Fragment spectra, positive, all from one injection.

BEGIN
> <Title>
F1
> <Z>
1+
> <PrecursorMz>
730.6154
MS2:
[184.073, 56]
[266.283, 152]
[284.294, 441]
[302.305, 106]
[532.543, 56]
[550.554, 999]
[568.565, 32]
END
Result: Likely the lipid HexCer 36:0;O2 (C42H83NO8, [M+H]+). Eluted at 3401 s.
Annotated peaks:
  550.554: C36H72NO2+
  532.543: C36H70NO+
  302.305: C18H40NO2+
  284.294: C18H38NO+
  266.283: C18H36N+

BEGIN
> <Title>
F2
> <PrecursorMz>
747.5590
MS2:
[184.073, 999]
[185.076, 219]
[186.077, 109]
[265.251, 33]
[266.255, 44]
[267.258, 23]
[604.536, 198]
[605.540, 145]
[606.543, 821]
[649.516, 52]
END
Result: Tentative composition C40H80N2O8P+. This scan alone may not settle the call. Eluted at 3371 s.
Annotated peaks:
  606.543: C38H72NO4+
  184.073: C5H15NO4P+

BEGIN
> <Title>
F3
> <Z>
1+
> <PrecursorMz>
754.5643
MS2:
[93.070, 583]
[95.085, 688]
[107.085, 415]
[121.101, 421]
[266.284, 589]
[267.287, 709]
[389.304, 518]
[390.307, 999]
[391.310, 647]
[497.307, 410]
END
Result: Low-mass fragments fit 121.101 C9H13+, 107.085 C8H11+, 95.085 C7H11+, 93.070 C7H9+. Eluted at 3413 s.

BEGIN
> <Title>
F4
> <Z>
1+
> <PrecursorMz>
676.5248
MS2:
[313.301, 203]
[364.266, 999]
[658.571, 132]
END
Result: Tentative composition C37H75NO7P+. This scan alone may not settle the call. Eluted at 3416 s.

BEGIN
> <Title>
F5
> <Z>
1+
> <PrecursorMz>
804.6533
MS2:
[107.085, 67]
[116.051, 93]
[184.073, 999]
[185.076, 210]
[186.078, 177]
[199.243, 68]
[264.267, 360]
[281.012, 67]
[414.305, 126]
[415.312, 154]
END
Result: Low-mass fragments fit 107.085 C8H11+. Eluted at 3394 s.

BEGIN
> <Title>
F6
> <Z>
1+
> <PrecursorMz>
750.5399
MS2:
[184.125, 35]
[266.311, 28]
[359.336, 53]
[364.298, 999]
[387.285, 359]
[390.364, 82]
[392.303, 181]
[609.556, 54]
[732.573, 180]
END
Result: Tentative composition C43H77NO7P+. This scan alone may not settle the call. Eluted at 3375 s.

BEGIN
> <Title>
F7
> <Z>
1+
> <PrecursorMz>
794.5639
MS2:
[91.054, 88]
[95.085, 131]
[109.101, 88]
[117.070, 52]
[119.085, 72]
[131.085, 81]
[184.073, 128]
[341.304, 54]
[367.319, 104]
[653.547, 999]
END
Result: The ion is C45H81NO8P+. Eluted at 3396 s.

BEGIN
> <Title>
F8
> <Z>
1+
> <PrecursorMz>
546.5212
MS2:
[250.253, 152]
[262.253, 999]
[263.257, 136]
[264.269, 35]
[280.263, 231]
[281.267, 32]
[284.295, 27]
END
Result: A weak lead: Cer 36:2;O2, C36H69NO3, [M+H-H2O]+. Eluted at 3373 s.
Annotated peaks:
  280.263: C18H34NO+
  262.253: C18H32N+
  250.253: C17H32N+

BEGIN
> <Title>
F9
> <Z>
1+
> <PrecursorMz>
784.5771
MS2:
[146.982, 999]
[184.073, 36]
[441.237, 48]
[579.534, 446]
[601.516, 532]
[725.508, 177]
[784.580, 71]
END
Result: Tentative composition C42H84NNaO8P+. Eluted at 3422 s.
Annotated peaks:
  784.580: precursor
  725.508: C39H75NaO8P+
  579.534: C37H71O4+
  441.237: C21H39NaO6P+
  146.982: C2H5NaO4P+

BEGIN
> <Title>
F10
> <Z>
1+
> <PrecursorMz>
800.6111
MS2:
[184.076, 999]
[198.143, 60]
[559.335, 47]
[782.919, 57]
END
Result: The ion is C45H87NO8P+. Eluted at 3389 s.

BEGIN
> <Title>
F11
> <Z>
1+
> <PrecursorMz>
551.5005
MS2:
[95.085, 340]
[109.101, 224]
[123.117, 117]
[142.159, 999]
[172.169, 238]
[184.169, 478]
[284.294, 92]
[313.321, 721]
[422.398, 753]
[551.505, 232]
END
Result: Tentative composition C35H67O4+. This scan alone may not settle the call. Some main peaks are unassigned, so the spectrum may be mixed. Eluted at 3397 s.

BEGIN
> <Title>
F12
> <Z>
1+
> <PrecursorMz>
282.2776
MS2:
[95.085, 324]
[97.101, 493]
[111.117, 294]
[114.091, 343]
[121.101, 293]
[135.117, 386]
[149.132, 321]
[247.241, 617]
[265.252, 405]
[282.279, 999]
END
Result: A weak lead: FA 18:1 amide, C18H35NO, [M+H]+. Eluted at 3376 s.
Annotated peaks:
  282.279: precursor
  265.252: C18H33O+
  247.241: C18H31+
  149.132: C11H17+
  135.117: C10H15+
  121.101: C9H13+
  114.091: C6H12NO+
  111.117: C8H15+
  97.101: C7H13+
  95.085: C7H11+

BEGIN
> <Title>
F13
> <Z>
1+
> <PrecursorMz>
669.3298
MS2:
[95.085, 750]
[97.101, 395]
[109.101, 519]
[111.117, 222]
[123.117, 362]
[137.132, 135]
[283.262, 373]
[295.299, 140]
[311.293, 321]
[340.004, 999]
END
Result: Low-mass fragments fit 137.132 C10H17+, 123.117 C9H15+, 111.117 C8H15+, 109.101 C8H13+, 97.101 C7H13+, 95.085 C7H11+. Eluted at 3365 s.

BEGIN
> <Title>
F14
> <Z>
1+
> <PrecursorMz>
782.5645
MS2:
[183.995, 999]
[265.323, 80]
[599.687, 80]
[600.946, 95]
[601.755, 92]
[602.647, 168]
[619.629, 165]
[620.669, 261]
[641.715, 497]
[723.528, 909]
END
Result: Tentative composition C44H81NO8P+. This scan alone may not settle the call. Eluted at 3409 s.

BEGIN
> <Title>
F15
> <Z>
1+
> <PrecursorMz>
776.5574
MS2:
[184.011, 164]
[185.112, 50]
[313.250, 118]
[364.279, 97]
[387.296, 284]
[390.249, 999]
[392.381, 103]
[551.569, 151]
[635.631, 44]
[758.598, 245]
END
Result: Tentative composition C45H79NO7P+. This scan alone may not settle the call. Eluted at 3397 s.

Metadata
Organism or sample type: Mus musculus
MS platform: LTQ Orbitrap Velos
Study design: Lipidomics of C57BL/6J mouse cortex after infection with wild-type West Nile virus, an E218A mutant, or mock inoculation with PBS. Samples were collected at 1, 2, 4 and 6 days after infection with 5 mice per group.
Treatment: wild-type West Nile virus
Time: 2 days
Extract: MPLEx chloroform/methanol, lipid phase
Material: brain cortex
Strain: C57BL/6J
Method: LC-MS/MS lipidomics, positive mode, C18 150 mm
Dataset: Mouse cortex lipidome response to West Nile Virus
Keywords: omics, lipidomics, WNV
Repository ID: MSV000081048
